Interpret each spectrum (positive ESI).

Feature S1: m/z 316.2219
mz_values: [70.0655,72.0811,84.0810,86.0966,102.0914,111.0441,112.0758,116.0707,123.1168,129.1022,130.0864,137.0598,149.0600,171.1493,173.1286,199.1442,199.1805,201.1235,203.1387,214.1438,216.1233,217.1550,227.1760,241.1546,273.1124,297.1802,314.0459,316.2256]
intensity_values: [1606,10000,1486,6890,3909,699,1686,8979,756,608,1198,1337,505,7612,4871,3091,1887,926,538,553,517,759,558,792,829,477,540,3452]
ion: ["C4H8N+","C4H10N+","C5H10N+","C5H12N+","C5H12NO+","C6H7O2+","C6H10NO+","C5H10NO2+","C9H15+ (C6H15N3O4 lost)","C6H13N2O+ (C9H17NO3 lost)","C6H12NO2+ (C9H18N2O2 lost)","C8H9O2+ (C7H21N3O2 lost)","C9H9O2+ (C6H21N3O2 lost)","C9H19N2O+ (C6H11NO3 lost)","C8H17N2O2+ (C7H13NO2 lost)","C10H19N2O2+ (C5H11NO2 lost)","C11H23N2O+ (C4H7NO3 lost)","C9H17N2O3+ (C6H13NO lost)","C9H19N2O3+ (C6H11NO lost)","C11H20NO3+ (C4H10N2O lost)","C10H18NO4+ (C5H12N2 lost)","C10H21N2O3+ (C5H9NO lost)","C12H23N2O2+ (C3H7NO2 lost)","C12H21N2O3+ (C3H9NO lost)",null,null,null,"C15H30N3O4+ precursor"]
Interpretation: Tentative composition C15H30N3O4+. This scan alone may not settle the call. (p = 0.72). Retention 1.6 min.

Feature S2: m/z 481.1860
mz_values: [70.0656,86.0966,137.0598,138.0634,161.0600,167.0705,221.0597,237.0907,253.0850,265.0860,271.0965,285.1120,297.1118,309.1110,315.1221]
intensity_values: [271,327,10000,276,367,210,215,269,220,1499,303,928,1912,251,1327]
ion: [null,null,"C8H9O2+",null,null,null,null,null,null,"C17H13O3+",null,"C17H17O4+ (C10H12O4 lost)","C18H17O4+ (C9H12O4 lost)",null,"C18H19O5+ (C9H10O3 lost)"]
Interpretation: Tentative composition C27H29O8+. (p = 0.86). Retention 2.3 min.

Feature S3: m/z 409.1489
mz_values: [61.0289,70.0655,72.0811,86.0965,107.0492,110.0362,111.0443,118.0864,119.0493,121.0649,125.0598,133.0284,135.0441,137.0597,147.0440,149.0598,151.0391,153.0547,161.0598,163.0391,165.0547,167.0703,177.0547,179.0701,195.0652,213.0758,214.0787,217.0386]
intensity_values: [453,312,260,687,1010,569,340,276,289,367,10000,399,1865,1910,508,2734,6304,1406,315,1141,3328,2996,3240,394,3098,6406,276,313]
ion: ["C2H5O2+",null,null,null,"C7H7O+",null,null,null,null,null,"C7H9O2+",null,"C8H7O2+","C8H9O2+","C9H7O2+","C9H9O2+","C8H7O3+","C8H9O3+",null,"C9H7O3+","C9H9O3+","C9H11O3+","C10H9O3+",null,"C10H11O4+","C10H13O5+ (C10H12O4 lost)",null,null]
Interpretation: Likely formula C20H24O9 ([M+H]+, ion C20H25O9+). (p = 0.86). Retention 1.7 min.
Ranked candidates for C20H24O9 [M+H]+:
  COc1cc(C(=O)C(CO)Oc2ccc(C(O)C(O)CO)cc2OC)ccc1O (in silico) (0.08)
  COc1cc(C(O)C(CO)Oc2c(OC)cc(C(=O)CO)cc2OC)ccc1O (0.03)
  none of these (0.89)

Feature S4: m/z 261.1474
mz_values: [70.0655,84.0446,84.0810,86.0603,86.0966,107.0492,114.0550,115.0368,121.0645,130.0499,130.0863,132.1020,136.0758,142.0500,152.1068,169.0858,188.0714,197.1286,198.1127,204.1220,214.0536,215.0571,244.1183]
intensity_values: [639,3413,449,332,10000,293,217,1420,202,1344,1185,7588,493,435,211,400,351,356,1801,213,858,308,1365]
ion: ["C4H8N+ (C7H13NO5 lost)","C4H6NO+ (C7H15NO4 lost)","C5H10N+ (C6H11NO5 lost)",null,"C5H12N+ (C6H9NO5 lost)",null,null,null,null,"C5H8NO3+ (C6H13NO2 lost)","C6H12NO2+ (C5H9NO3 lost)","C6H14NO2+ (C5H7NO3 lost)","C8H10NO+ (C3H11NO4 lost)","C6H8NO3+ (C5H13NO2 lost)",null,null,null,null,"C10H16NO3+ (CH5NO2 lost)",null,null,null,"C11H18NO5+ (NH3 lost)"]
Interpretation: [M+H]+ of C11H20N2O5; a weak lead is gamma-Glutamylleucine, CC(C)CC(NC(=O)CCC(N)C(=O)O)C(=O)O or something close to it. (p = 0.65). Retention 1.3 min.
Ranked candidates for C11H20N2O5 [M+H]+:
  gamma-Glutamylleucine, CC(C)CC(NC(=O)CCC(N)C(=O)O)C(=O)O (0.37)
  gamma-Glu-Ile, CCC(C)C(NC(=O)CCC(N)C(=O)O)C(=O)O (0.11)
  2-[[(4S)-4-amino-4-carboxybutanoyl]amino]hexanoic acid, CCCCC(NC(=O)CCC(N)C(=O)O)C(=O)O (0.03)
  none of these (0.49)

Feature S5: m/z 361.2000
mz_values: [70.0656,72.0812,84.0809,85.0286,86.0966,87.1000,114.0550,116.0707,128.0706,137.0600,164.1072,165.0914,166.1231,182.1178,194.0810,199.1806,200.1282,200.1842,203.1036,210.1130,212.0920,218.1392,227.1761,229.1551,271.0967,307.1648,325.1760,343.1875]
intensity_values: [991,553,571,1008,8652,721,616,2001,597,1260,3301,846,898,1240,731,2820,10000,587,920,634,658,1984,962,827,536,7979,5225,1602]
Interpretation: Fragments with one fitting formula: 166.1231 C10H16NO+, 116.0707 C5H10NO2+, 114.0550 C5H8NO2+, 86.0966 C5H12N+, 85.0286 C4H5O2+, 84.0809 C5H10N+, 72.0812 C4H10N+, 70.0656 C4H8N+. Commonly read as 86.0966 (leucine or isoleucine immonium), though other structures fit. Retention 1.3 min.

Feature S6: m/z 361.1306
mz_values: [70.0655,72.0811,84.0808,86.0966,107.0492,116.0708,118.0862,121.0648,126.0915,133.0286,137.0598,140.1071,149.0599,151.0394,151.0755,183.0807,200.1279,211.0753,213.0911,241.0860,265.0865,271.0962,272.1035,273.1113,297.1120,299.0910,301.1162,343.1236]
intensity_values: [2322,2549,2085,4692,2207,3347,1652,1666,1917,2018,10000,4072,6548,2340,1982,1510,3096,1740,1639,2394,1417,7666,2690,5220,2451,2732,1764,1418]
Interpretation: Candidate ion formulas, none certain: C18H22N2O4P+, score 0.52. The first would be C18H21N2O4P as [M+H]+. Under C18H22N2O4P+: fragments: 272.1035 C12H19NO4P+, 183.0807 C13H11O+, 140.1071 C8H14NO+, 126.0915 C7H12NO+, 121.0648 C8H9O+, 107.0492 C7H7O+, 86.0966 C5H12N+, 84.0808 C5H10N+, 72.0811 C4H10N+, 70.0655 C4H8N+. Retention 1.7 min.

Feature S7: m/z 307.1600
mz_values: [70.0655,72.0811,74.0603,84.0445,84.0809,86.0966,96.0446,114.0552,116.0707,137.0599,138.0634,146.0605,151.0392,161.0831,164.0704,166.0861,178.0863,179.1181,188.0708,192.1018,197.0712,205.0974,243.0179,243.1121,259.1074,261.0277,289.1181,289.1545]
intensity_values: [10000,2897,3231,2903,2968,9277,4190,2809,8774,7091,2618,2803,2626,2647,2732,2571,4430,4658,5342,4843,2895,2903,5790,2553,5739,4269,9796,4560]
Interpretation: Fragments with one fitting formula: 116.0707 C5H10NO2+, 114.0552 C5H8NO2+, 86.0966 C5H12N+, 84.0809 C5H10N+, 84.0445 C4H6NO+, 74.0603 C3H8NO+, 72.0811 C4H10N+, 70.0655 C4H8N+. Commonly read as 86.0966 (leucine or isoleucine immonium), 84.0809 (lysine or pipecolate immonium), 84.0445 (glutamate or glutamine fragment), though other structures fit. Retention 1.8 min.

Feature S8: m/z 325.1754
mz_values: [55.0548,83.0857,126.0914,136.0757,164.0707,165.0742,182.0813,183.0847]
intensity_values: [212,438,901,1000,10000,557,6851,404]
ion: [null,"C6H11+","C7H12NO+ (C9H13NO4 lost)","C8H10NO+ (C8H15NO4 lost)","C9H10NO2+ (C7H15NO3 lost)",null,"C9H12NO3+ (C7H13NO2 lost)",null]
Interpretation: Tentative composition C16H25N2O5+. This spectrum alone may not be enough to confirm it. (p = 0.72). Retention 2.3 min.

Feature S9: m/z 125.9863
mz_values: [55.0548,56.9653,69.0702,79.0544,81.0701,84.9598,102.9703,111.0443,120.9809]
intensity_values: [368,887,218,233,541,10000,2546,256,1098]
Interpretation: Reads as calcium adduct ion (CaC3H4NO2+). (p = 0.65). Retention 1.4 min.

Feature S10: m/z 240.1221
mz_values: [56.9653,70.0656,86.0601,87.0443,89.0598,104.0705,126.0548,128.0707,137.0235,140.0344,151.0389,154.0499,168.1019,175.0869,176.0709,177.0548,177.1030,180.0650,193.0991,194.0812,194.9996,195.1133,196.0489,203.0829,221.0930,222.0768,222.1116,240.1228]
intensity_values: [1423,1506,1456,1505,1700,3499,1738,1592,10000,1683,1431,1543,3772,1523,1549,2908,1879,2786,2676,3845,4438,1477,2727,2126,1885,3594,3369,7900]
ion: [null,"C4H8N+ (C8H10O4 lost)","C4H8NO+ (C8H10O3 lost)","C4H7O2+ (C8H11NO2 lost)","C4H9O2+ (C8H9NO2 lost)","C4H10NO2+ (C8H8O2 lost)","C6H8NO2+ (C6H10O2 lost)","C6H10NO2+ (C6H8O2 lost)","C7H5O3+ (C5H13NO lost)","C6H6NO3+ (C6H12O lost)","C8H7O3+ (C4H11NO lost)","C7H8NO3+ (C5H10O lost)","C9H14NO2+ (C3H4O2 lost)",null,"C10H10NO2+ (C2H8O2 lost)","C10H9O3+ (C2H9NO lost)",null,"C9H10NO3+ (C3H8O lost)",null,"C10H12NO3+ (C2H6O lost)",null,null,null,null,null,null,"C12H16NO3+ (H2O lost)","C12H18NO4+ precursor"]
Interpretation: Tentative composition C12H18NO4+. This scan alone may not settle the call. (p = 0.79). Retention 1.2 min.

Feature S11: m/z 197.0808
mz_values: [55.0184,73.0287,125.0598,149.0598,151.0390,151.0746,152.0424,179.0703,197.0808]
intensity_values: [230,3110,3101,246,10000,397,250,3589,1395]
ion: [null,"C3H5O2+ (C7H8O2 lost)","C7H9O2+ (C3H4O2 lost)",null,"C8H7O3+ (C2H6O lost)",null,null,"C10H11O3+ (H2O lost)","C10H13O4+ precursor"]
Interpretation: Tentatively beta-Hydroxypropiovanillone, COc1cc(C(=O)CCO)ccc1O (C10H12O4, [M+H]+). (p = 0.57). Retention 1.8 min.
Ranked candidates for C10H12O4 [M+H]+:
  beta-Hydroxypropiovanillone, COc1cc(C(=O)CCO)ccc1O (0.57)
  3-hydroxy-1-(3-hydroxy-4-methoxyphenyl)propan-1-one, COc1ccc(C(=O)CCO)cc1O (0.03)
  none of these (0.40)

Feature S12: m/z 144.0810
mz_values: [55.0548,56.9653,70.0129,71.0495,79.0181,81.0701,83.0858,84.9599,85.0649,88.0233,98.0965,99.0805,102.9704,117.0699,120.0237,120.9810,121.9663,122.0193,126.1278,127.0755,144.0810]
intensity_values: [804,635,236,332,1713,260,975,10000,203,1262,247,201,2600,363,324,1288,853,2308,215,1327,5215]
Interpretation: Tentative composition C10H10N+. This scan alone may not settle the call. Some main peaks are unassigned, so the spectrum may be mixed. Retention 1.3 min.

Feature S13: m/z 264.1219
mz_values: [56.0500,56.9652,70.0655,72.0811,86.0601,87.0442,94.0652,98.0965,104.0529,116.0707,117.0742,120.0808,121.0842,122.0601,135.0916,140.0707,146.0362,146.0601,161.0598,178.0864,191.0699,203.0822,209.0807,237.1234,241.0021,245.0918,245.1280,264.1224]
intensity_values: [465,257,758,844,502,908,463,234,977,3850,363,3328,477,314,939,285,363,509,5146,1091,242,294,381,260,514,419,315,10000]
ion: ["C3H6N+",null,"C4H8N+ (C10H10O4 lost)","C4H10N+ (C10H8O4 lost)","C4H8NO+ (C10H10O3 lost)","C4H7O2+ (C10H11NO2 lost)","C6H8N+ (C8H10O4 lost)","C6H12N+ (C8H6O4 lost)",null,"C5H10NO2+ (C9H8O2 lost)",null,"C8H10N+ (C6H8O4 lost)",null,"C7H8NO+ (C7H10O3 lost)",null,"C7H10NO2+ (C7H8O2 lost)",null,"C9H8NO+ (C5H10O3 lost)","C10H9O2+ (C4H9NO2 lost)","C10H12NO2+ (C4H6O2 lost)","C11H11O3+ (C3H7NO lost)",null,"C11H13O4+ (C3H5N lost)",null,null,null,null,"C14H18NO4+ precursor"]
Interpretation: Tentative composition C14H18NO4+. Possibly formed in the source. (p = 0.84). Retention 1.7 min.

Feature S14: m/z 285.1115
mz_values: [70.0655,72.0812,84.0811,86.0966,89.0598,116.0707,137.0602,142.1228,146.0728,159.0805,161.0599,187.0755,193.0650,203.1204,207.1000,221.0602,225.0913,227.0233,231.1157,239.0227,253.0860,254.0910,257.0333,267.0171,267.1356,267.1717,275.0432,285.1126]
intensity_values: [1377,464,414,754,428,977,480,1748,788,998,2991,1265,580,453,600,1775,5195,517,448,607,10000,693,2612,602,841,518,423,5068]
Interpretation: Neutral losses: CH4O to 253.0860, C2H4O2 to 225.0913. Fragments with one fitting formula: 116.0707 C5H10NO2+, 86.0966 C5H12N+, 70.0655 C4H8N+. Candidate ion formulas, none certain: C12H18ClN4O2+, score 0.08. Retention 1.5 min.

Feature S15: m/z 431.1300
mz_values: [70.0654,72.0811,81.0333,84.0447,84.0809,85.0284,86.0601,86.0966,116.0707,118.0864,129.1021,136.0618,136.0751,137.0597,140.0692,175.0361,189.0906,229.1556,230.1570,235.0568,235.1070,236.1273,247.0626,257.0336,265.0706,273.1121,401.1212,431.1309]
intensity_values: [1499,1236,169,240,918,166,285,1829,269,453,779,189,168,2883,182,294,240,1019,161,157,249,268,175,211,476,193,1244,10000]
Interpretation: Neutral losses: CH2O to 401.1212. Fragments with one fitting formula: 118.0864 C5H12NO2+, 116.0707 C5H10NO2+, 86.0966 C5H12N+, 86.0601 C4H8NO+, 85.0284 C4H5O2+, 84.0809 C5H10N+, 84.0447 C4H6NO+, 72.0811 C4H10N+, 70.0654 C4H8N+. Commonly read as 86.0966 (leucine or isoleucine immonium), 84.0809 (lysine or pipecolate immonium), 70.0654 (proline immonium), though other structures fit. Candidate ion formulas, none certain: C17H23N2O11+, score 0.42. Retention 1.6 min.

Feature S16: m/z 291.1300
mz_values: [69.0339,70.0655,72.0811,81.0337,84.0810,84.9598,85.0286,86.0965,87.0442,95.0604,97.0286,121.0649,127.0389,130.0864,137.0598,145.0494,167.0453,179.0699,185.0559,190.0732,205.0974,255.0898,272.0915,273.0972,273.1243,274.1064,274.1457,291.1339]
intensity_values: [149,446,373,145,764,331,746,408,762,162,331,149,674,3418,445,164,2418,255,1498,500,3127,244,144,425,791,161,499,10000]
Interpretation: Fragments with one fitting formula: 87.0442 C4H7O2+, 86.0965 C5H12N+, 85.0286 C4H5O2+, 84.0810 C5H10N+, 72.0811 C4H10N+, 70.0655 C4H8N+. Commonly read as 84.0810 (lysine or pipecolate immonium), though other structures fit. Retention 1.3 min.

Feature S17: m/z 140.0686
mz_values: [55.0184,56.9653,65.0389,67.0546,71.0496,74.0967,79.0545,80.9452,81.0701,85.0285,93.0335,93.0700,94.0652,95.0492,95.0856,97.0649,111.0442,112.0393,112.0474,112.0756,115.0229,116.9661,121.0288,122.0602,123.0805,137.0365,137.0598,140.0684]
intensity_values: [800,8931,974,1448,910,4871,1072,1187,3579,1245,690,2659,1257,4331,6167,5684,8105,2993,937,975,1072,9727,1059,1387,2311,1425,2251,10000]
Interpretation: Tentative composition C5H11NNaO2+. This spectrum alone may not be enough to confirm it. Some main peaks are unassigned, so the spectrum may be mixed. Retention 1.4 min.

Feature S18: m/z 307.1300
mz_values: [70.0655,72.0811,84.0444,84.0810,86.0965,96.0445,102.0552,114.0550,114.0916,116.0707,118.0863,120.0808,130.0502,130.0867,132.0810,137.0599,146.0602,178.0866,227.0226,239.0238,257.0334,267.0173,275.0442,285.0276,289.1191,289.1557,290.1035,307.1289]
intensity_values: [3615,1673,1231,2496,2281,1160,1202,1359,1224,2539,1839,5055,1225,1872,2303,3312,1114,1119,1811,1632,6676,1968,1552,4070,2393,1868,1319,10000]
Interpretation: Neutral losses: NH3 to 290.1035, H2O to 289.1191, C5H7NO3 to 178.0866. Fragments with one fitting formula: 132.0810 C9H10N+, 130.0867 C6H12NO2+, 130.0502 C5H8NO3+, 120.0808 C8H10N+, 118.0863 C5H12NO2+, 116.0707 C5H10NO2+, 114.0550 C5H8NO2+, 102.0552 C4H8NO2+, 86.0965 C5H12N+, 84.0810 C5H10N+, 84.0444 C4H6NO+, 72.0811 C4H10N+, 70.0655 C4H8N+. Commonly read as 120.0808 (phenylalanine immonium), 86.0965 (leucine or isoleucine immonium), 84.0810 (lysine or pipecolate immonium), though other structures fit. Retention 1.5 min.

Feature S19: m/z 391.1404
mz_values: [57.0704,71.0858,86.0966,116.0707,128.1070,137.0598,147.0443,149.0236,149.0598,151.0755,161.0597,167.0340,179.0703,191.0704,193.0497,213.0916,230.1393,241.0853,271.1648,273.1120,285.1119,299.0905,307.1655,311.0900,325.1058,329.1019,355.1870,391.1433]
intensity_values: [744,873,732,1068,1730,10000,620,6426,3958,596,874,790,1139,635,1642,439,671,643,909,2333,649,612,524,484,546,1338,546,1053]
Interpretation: Reads as calcium adduct ion (CaC14H27N2O8+). (p = 0.50). Retention 1.6 min.

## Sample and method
Species: Homo sapiens
Mass spectrometer: Q Exactive
Sample: material: feces; method: C18 positive ESI, Q Exactive; extract: ethanol-water (9:1); clinical group: healthy
Data set: Amerindians UrbanizationGradient
MassIVE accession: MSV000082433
